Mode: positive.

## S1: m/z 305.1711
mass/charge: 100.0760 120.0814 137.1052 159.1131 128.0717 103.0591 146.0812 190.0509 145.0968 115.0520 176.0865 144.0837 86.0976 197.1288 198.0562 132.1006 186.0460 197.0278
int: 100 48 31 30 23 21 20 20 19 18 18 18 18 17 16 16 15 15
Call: C13H25N2O6+; most likely C13H24N2O6 as [M+H]+. No structure assigned. This scan alone may not settle the call. RT = 1.1 min.
Assigned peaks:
- 86.0976 C5H12N+
- 100.0760 C5H10NO+
- 120.0814 C8H10N+ loss of C5H15NO6
- 128.0717 C6H10NO2+ loss of C7H15NO4
- 132.1006 C6H14NO2+ loss of C7H11NO4
- 145.0968 C6H13N2O2+ loss of C7H12O4
- 146.0812 C6H12NO3+ loss of C7H13NO3
- 159.1131 C7H15N2O2+ loss of C6H10O4
- 197.1288 C10H17N2O2+ loss of C3H8O4

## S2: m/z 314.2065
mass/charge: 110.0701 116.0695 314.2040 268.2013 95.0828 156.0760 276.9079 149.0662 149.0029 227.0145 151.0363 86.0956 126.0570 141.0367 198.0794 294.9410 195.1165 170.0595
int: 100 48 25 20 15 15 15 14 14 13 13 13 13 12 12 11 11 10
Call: Tentative composition C15H28N3O4+. This spectrum alone may not be enough to confirm it. RT = 1.1 min.
Assigned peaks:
- 86.0956 C5H12N+
- 110.0701 C5H8N3+
- 116.0695 C5H10NO2+ loss of C10H18N2O2
- 156.0760 C6H10N3O2+ loss of C9H18O2
- 170.0595 C11H8NO+ loss of C4H20N2O3
- 268.2013 C14H26N3O2+ loss of CH2O2
- 314.2040 C15H28N3O4+ precursor

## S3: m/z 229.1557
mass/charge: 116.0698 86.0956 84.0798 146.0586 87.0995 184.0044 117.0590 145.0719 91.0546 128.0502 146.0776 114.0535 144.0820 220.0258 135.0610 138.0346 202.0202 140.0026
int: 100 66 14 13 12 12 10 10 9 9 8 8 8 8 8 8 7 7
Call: C11H21N2O3+; most likely C11H20N2O3 as [M+H]+. No structure assigned. RT = 0.8 min.
Assigned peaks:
- 84.0798 C5H10N+ loss of C6H11NO3
- 86.0956 C5H12N+ loss of C6H9NO3
- 91.0546 C7H7+ loss of C4H14N2O3
- 116.0698 C5H10NO2+ loss of C6H11NO
- 144.0820 C10H10N+ loss of CH11NO3

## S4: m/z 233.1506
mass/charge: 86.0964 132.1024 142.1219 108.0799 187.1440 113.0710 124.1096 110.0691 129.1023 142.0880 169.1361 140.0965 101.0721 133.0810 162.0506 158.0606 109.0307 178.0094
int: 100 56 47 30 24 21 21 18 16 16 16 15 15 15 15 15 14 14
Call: C10H21N2O4+; most likely C10H20N2O4 as [M+H]+. No structure assigned. Class: Carboxylic acids and derivatives. RT = 0.6 min.
Assigned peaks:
- 86.0964 C5H12N+ loss of C5H9NO4
- 101.0721 C4H9N2O+ loss of C6H12O3
- 108.0799 C7H10N+ loss of C3H11NO4
- 113.0710 C5H9N2O+ loss of C5H12O3
- 129.1023 C6H13N2O+ loss of C4H8O3
- 132.1024 C6H14NO2+ loss of C4H7NO2
- 142.1219 C8H16NO+ loss of C2H5NO3
- 187.1440 C9H19N2O2+ loss of CH2O2

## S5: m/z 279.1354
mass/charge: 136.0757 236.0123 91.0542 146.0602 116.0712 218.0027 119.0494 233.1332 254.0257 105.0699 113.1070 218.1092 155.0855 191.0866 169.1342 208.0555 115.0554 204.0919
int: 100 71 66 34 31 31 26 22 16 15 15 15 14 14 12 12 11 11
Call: Likely tyrosyl-proline, NC(Cc1ccc(O)cc1)C(=O)N1CCCC1C(=O)O or a close isomer (C14H18N2O4, [M+H]+). Class: Carboxylic acids and derivatives. This scan alone may not settle the call. RT = 0.7 min.
Assigned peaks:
- 91.0542 C7H7+ loss of C7H12N2O4
- 105.0699 C8H9+ loss of C6H10N2O4
- 113.1070 C6H13N2+ loss of C8H6O4
- 115.0554 C9H7+ loss of C5H12N2O4
- 116.0712 C5H10NO2+ loss of C9H9NO2
- 119.0494 C8H7O+ loss of C6H12N2O3
- 136.0757 C8H10NO+ loss of C6H9NO3
- 146.0602 C9H8NO+ loss of C5H11NO3
- 155.0855 C12H11+ loss of C2H8N2O4
Candidates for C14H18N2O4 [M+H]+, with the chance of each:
- tyrosyl-proline, NC(Cc1ccc(O)cc1)C(=O)N1CCCC1C(=O)O 0.71
- other 0.29

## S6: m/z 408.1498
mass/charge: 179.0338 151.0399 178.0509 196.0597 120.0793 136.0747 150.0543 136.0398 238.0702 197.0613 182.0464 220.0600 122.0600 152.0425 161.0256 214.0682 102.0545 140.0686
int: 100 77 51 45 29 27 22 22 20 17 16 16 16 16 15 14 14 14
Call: Tentative composition C16H26NO11+. RT = 1.1 min.
Assigned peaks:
- 150.0543 C8H8NO2+
- 151.0399 C8H7O3+
- 178.0509 C9H8NO3+
- 179.0338 C9H7O4+
- 196.0597 C9H10NO4+
- 220.0600 C11H10NO4+ loss of C5H16O7

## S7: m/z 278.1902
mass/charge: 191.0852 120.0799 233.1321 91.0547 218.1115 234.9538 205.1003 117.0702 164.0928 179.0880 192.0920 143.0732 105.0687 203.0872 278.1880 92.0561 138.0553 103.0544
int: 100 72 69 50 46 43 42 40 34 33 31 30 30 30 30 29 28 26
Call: Composition C20H24N+; not identified further. Much of the strong signal is not assigned to this ion. RT = 1.2 min

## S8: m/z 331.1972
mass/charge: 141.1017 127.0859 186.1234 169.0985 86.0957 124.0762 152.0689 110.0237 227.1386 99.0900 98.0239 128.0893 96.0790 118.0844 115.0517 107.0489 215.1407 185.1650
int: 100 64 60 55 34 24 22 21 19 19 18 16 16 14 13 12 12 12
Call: [M+H]+ of C14H26N4O5; a weak lead is Asn-Val-Val, CC(C)C(NC(=O)C(NC(=O)C(N)CC(N)=O)C(C)C)C(=O)O or something close to it. RT = 0.8 min.
Assigned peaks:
- 86.0957 C5H12N+
- 98.0239 C4H4NO2+
- 107.0489 C7H7O+
- 110.0237 C5H4NO2+
- 124.0762 C7H10NO+
- 127.0859 C6H11N2O+
- 141.1017 C7H13N2O+ loss of C7H14N2O4
- 169.0985 C8H13N2O2+ loss of C6H14N2O3
- 185.1650 C10H21N2O+ loss of C4H6N2O4
- 186.1234 C8H16N3O2+ loss of C6H11NO3
- 215.1407 C10H19N2O3+ loss of C4H8N2O2
- 227.1386 C11H19N2O3+ loss of C3H8N2O2
Candidates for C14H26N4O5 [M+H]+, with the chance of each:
- Asn-Val-Val, CC(C)C(NC(=O)C(NC(=O)C(N)CC(N)=O)C(C)C)C(=O)O 0.60
- other 0.40

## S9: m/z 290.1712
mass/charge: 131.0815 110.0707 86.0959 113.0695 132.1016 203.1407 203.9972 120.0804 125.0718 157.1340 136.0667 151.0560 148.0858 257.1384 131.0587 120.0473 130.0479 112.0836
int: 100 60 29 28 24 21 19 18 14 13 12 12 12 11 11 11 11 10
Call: Small ions: 125.0718 C6H9N2O+, 120.0804 C8H10N+, 86.0959 C5H12N+. Candidate ion formulas, none certain: C12H24N3O5+ (66% of fragment height). RT = 0.8 min

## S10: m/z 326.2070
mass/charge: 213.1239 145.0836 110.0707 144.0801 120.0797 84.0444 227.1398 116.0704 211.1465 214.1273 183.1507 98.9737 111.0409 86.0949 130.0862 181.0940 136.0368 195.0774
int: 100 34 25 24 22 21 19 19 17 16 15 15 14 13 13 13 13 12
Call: Tentative composition C16H28N3O4+. RT = 1.1 min.
Assigned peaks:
- 84.0444 C4H6NO+
- 110.0707 C5H8N3+
- 116.0704 C5H10NO2+
- 120.0797 C8H10N+
- 130.0862 C6H12NO2+ loss of C10H16N2O2
- 144.0801 C10H10N+ loss of C6H18N2O4
- 195.0774 C9H11N2O3+ loss of C7H17NO
- 213.1239 C10H17N2O3+ loss of C6H11NO
- 227.1398 C11H19N2O3+ loss of C5H9NO
Candidates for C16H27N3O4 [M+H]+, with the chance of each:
- Ile-Pro-Pro, CCC(C)C(N)C(=O)N1CCCC1C(=O)N1CCCC1C(=O)O 0.22
- Leu-Pro-Pro, CC(C)CC(N)C(=O)N1CCCC1C(=O)N1CCCC1C(=O)O 0.12
- other 0.66

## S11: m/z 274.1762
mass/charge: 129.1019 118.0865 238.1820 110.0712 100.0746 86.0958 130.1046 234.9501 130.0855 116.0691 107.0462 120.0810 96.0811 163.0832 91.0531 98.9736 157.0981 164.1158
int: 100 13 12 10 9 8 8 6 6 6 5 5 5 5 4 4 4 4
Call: Tentative composition C12H24N3O4+. RT = 0.9 min.
Assigned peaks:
- 86.0958 C5H12N+ loss of C7H12N2O4
- 91.0531 C7H7+ loss of C5H17N3O4
- 96.0811 C6H10N+ loss of C6H14N2O4
- 100.0746 C5H10NO+ loss of C7H14N2O3
- 107.0462 C2H7N2O3+ loss of C10H17NO
- 110.0712 C5H8N3+ loss of C7H16O4
- 118.0865 C5H12NO2+ loss of C7H12N2O2
- 120.0810 C8H10N+ loss of C4H14N2O4
- 129.1019 C6H13N2O+ loss of C6H11NO3
- 130.0855 C6H12NO2+ loss of C6H12N2O2
- 157.0981 C7H13N2O2+ loss of C5H11NO2
Candidates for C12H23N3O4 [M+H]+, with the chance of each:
- Gly-Val-Val, CC(C)C(NC(=O)C(NC(=O)CN)C(C)C)C(=O)O 0.14
- other 0.86

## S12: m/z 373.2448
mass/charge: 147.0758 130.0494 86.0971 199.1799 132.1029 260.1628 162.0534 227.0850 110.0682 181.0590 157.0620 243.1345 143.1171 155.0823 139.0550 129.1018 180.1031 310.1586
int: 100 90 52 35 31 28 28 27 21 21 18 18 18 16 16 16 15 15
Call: Tentative composition C17H33N4O5+. RT = 1.0 min.
Assigned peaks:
- 86.0971 C5H12N+
- 129.1018 C6H13N2O+
- 130.0494 C5H8NO3+
- 132.1029 C6H14NO2+
- 139.0550 C11H7+
- 143.1171 C7H15N2O+
- 147.0758 C5H11N2O3+
- 155.0823 C7H11N2O2+
- 157.0620 C6H9N2O3+
- 180.1031 C10H14NO2+ loss of C7H19N3O3
- 199.1799 C11H23N2O+ loss of C6H10N2O4
- 243.1345 C11H19N2O4+ loss of C6H14N2O
Candidates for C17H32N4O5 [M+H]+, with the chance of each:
- Ile-Ile-Gln, CCC(C)C(N)C(=O)NC(C(=O)NC(CCC(N)=O)C(=O)O)C(C)CC 0.27
- Ile-Leu-Gln, CCC(C)C(N)C(=O)NC(CC(C)C)C(=O)NC(CCC(N)=O)C(=O)O 0.09
- Leu-Leu-Gln, CC(C)CC(N)C(=O)NC(CC(C)C)C(=O)NC(CCC(N)=O)C(=O)O 0.07
- Leu-Ile-Gln, CCC(C)C(NC(=O)C(N)CC(C)C)C(=O)NC(CCC(N)=O)C(=O)O 0.05
- other 0.52

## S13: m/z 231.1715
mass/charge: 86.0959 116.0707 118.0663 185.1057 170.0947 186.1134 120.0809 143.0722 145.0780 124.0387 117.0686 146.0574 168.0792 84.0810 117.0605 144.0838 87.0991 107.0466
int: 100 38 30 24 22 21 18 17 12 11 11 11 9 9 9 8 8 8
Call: C11H23N2O3+; most likely C11H22N2O3 as [M+H]+. No structure assigned. This scan alone may not settle the call. RT = 0.8 min.
Assigned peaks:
- 84.0810 C5H10N+ loss of C6H13NO3
- 86.0959 C5H12N+ loss of C6H11NO3
- 116.0707 C5H10NO2+ loss of C6H13NO
- 117.0686 C9H9+ loss of C2H14N2O3
- 118.0663 C8H8N+ loss of C3H15NO3
- 120.0809 C8H10N+ loss of C3H13NO3
- 124.0387 C6H6NO2+ loss of C5H17NO
- 186.1134 C9H16NO3+ loss of C2H7N

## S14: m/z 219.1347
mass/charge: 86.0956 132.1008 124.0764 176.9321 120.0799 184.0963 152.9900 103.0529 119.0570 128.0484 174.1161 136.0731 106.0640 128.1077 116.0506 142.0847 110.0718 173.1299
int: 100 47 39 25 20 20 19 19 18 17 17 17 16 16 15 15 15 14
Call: C9H19N2O4+; most likely C9H18N2O4 as [M+H]+. No structure assigned. RT = 0.6 min.
Assigned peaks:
- 86.0956 C5H12N+ loss of C4H7NO4
- 103.0529 C8H7+ loss of CH12N2O4
- 106.0640 C7H8N+ loss of C2H11NO4
- 116.0506 C8H6N+ loss of CH13NO4
- 120.0799 C8H10N+ loss of CH9NO4
- 124.0764 C7H10NO+ loss of C2H9NO3
- 128.1077 C7H14NO+ loss of C2H5NO3
- 132.1008 C6H14NO2+ loss of C3H5NO2
- 184.0963 C9H14NO3+ loss of H2O + NH3

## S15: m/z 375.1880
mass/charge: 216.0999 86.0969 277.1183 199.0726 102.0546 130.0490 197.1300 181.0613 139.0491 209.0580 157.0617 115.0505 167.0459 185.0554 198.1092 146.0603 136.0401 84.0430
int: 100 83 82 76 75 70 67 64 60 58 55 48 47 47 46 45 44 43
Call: C15H27N4O7+; most likely C15H26N4O7 as [M+H]+. No structure assigned. This scan alone may not settle the call. RT = 0.8 min.
Assigned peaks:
- 86.0969 C5H12N+
- 102.0546 C4H8NO2+
- 115.0505 C4H7N2O2+
- 130.0490 C5H8NO3+
- 136.0401 C7H6NO2+
- 139.0491 C6H7N2O2+
- 146.0603 C9H8NO+
- 157.0617 C6H9N2O3+
- 167.0459 C7H7N2O3+
- 181.0613 C8H9N2O3+ loss of C7H18N2O4
- 185.0554 C7H9N2O4+ loss of C8H18N2O3
- 197.1300 C10H17N2O2+ loss of C5H10N2O5
- 198.1092 C5H16N3O5+ loss of C10H11NO2
- 199.0726 C8H11N2O4+ loss of C7H16N2O3
- 277.1183 C14H17N2O4+ loss of CH10N2O3
Candidates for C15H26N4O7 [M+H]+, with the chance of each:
- Glu-Asn-Leu, CC(C)CC(NC(=O)C(CC(N)=O)NC(=O)C(N)CCC(=O)O)C(=O)O 0.06
- Asn-Glu-Ile, CCC(C)C(NC(=O)C(CCC(=O)O)NC(=O)C(N)CC(N)=O)C(=O)O 0.06
- other 0.88

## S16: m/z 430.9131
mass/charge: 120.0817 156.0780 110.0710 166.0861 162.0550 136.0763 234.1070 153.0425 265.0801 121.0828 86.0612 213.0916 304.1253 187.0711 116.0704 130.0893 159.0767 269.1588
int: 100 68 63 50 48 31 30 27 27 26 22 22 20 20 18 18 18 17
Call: Small ions: 136.0763 C8H10NO+, 120.0817 C8H10N+, 116.0704 C5H10NO2+, 86.0612 C4H8NO+. RT = 0.5 min

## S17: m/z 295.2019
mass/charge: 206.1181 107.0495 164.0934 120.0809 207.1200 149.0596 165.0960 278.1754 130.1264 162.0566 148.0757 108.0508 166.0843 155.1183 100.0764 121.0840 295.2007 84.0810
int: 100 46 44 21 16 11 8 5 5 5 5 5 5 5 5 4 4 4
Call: C16H27N2O3+; most likely C16H26N2O3 as [M+H]+. No structure assigned. This scan alone may not settle the call. RT = 1.0 min.
Assigned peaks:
- 100.0764 C5H10NO+ loss of C11H17NO2
- 107.0495 C7H7O+ loss of C9H20N2O2
- 120.0809 C8H10N+ loss of C8H17NO3
- 148.0757 C9H10NO+ loss of C7H17NO2
- 149.0596 C9H9O2+ loss of C7H18N2O
- 155.1183 C8H15N2O+ loss of C8H12O2
- 206.1181 C12H16NO2+ loss of C4H11NO
- 278.1754 C16H24NO3+ loss of NH3
- 295.2007 C16H27N2O3+ precursor

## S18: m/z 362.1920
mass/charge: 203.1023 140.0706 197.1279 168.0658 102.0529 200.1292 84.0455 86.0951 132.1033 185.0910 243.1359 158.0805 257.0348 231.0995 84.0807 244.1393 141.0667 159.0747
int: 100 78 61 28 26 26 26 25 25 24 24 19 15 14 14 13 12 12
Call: Small ions: 86.0951 C5H12N+, 84.0807 C5H10N+, 84.0455 C4H6NO+. Candidate ion formulas, none certain: C15H28N3O7+ (75% of fragment height). RT = 1.2 min

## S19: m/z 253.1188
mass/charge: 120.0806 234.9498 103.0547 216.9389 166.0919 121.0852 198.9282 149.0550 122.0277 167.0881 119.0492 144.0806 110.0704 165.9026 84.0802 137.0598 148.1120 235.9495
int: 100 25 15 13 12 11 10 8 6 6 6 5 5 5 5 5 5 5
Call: Tentative composition C12H17N2O4+. RT = 0.8 min.
Assigned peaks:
- 84.0802 C5H10N+ loss of C7H7NO4
- 103.0547 C8H7+ loss of C4H10N2O4
- 119.0492 C8H7O+ loss of C4H10N2O3
- 120.0806 C8H10N+ loss of C4H7NO4
- 137.0598 C8H9O2+ loss of C4H8N2O2
- 144.0806 C10H10N+ loss of C2H7NO4
- 148.1120 C10H14N+ loss of C2H3NO4
- 149.0550 C4H9N2O4+ loss of C8H8

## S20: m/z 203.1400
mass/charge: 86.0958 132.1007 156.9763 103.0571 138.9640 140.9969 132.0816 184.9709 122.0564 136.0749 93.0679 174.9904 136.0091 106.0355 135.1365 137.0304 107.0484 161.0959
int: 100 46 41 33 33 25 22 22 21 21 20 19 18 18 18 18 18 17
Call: Small ions: 86.0958 C5H12N+. RT = 0.7 min

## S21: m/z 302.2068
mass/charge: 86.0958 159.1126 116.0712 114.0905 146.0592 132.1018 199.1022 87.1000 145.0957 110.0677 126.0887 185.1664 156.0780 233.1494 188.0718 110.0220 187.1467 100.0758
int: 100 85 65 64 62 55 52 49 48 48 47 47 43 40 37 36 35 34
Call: Tentative composition C14H28N3O4+. This spectrum alone may not be enough to confirm it. RT = 1.0 min

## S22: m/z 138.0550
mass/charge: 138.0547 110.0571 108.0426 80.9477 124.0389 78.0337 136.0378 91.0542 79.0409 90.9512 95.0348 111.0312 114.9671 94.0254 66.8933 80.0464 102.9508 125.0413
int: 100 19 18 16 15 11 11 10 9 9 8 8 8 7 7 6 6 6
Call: Composition C7H8NO2+; not identified further. RT = 1.1 min

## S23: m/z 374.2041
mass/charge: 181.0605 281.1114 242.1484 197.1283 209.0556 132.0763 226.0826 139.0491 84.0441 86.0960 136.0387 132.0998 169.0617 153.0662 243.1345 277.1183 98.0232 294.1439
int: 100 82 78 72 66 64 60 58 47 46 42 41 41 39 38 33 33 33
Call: Small ions: 86.0960 C5H12N+, 84.0441 C4H6NO+. RT = 0.7 min

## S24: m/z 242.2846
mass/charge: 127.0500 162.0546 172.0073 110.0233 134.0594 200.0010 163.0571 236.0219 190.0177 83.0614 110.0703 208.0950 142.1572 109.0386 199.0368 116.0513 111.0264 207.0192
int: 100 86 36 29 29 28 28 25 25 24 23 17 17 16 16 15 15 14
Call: Tentative composition C16H36N+. This scan alone may not settle the call. Much of the strong signal is not assigned to this ion. RT = 0.5 min

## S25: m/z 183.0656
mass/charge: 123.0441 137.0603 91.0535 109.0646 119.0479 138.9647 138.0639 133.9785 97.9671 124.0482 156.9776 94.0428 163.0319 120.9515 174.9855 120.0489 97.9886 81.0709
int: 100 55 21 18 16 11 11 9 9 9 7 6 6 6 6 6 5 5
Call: C9H11O4+; most likely C9H10O4 as [M+H]+. No structure assigned. This scan alone may not settle the call. RT = 1.2 min.
Assigned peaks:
- 81.0709 C6H9+ loss of C3H2O4
- 91.0535 C7H7+ loss of C2H4O4
- 109.0646 C7H9O+ loss of C2H2O3
- 119.0479 C8H7O+ loss of CH2O2 + H2O
- 123.0441 C7H7O2+ loss of C2H4O2
- 137.0603 C8H9O2+ loss of CH2O2

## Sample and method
Organism or sample type: Mus musculus
Acquired on: maXis
Run details: treatment: pHMO in drinking water; method: C18 reverse phase, positive ESI LC-MS/MS; material: feces; time: day after treatment: d14; treatment stage: Post-treatment
Repository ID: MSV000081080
